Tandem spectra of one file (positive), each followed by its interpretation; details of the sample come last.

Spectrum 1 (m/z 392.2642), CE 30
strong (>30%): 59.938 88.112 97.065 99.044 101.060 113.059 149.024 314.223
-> Ion formula probably C19H38NO7+. Estimated probability 0.51. The spectrum may be mixed. It comes off at 153 s.

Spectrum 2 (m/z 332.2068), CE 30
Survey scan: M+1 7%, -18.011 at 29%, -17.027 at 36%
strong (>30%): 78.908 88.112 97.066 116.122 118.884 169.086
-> Ion formula probably C16H30NO6+. A better scan would help confirm this. It comes off at 154 s.

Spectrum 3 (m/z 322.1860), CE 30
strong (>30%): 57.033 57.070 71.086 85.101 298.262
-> Ion formula probably C14H28NO7+. Another ion of the same compound would help confirm this. Estimated probability 0.74. The spectrum may be mixed. It comes off at 154 s.

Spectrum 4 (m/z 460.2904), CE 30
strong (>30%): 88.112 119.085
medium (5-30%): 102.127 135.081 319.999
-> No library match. Formula: undetermined. Small ions: 119.085 C9H11+, 102.127 C6H16N+, 88.112 C5H14N+. The spectrum may be mixed. It comes off at 154 s.

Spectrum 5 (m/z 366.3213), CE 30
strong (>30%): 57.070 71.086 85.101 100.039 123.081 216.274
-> Ion formula probably C19H44NO5+. Estimated probability 0.69. The spectrum may be mixed. It comes off at 154 s.

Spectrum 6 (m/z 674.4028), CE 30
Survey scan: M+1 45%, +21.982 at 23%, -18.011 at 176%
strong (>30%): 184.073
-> Tentatively the lipid PC 26:4;O2 (C34H60NO10P, [M+H]+). Estimated probability 0.57. It comes off at 154 s.

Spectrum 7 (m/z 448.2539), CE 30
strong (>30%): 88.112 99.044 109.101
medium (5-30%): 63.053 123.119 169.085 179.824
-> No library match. Candidate ion formulas, none certain: C21H38NO9+, score 0.51. Small ions: 109.101 C8H13+, 99.044 C5H7O2+, 88.112 C5H14N+. The spectrum may be mixed. It comes off at 154 s.

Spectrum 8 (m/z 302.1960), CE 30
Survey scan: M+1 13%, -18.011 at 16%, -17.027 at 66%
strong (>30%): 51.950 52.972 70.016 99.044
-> Ion formula probably C15H28NO5+. It comes off at 155 s.

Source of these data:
Species: Caenorhabditis elegans
MS platform: Thermo Orbitrap ID-X Tribrid
Medium: NGM plates with OP50, 51 mM NaCl
Time: day 1 adult
Genotype: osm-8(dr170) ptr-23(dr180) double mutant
Method: positive mode lipidomics, C18
Material: whole worms (day 1 adults)
Sample metadata: sample source: C.Elegans tissue
Title: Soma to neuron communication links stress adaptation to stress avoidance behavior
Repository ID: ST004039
